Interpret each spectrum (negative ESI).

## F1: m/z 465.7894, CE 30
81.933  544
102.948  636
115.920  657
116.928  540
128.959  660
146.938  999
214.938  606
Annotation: Likely inorganic or metal-containing ion. The spectrum may be mixed. RT = 2008 s

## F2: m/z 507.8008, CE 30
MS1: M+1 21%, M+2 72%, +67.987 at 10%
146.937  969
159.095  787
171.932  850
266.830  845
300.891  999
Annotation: Likely inorganic or metal-containing ion. RT = 2049 s

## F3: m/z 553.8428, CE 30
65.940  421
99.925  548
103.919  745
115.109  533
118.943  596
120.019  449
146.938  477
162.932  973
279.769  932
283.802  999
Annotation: Likely inorganic or metal-containing ion. RT = 2050 s

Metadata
Study organism: Reticulitermes speratus
Mass spectrometer: Q Exactive
This injection: isolate: QF_MT548; tissue: Queen food; organism: Reticulitermes speratus
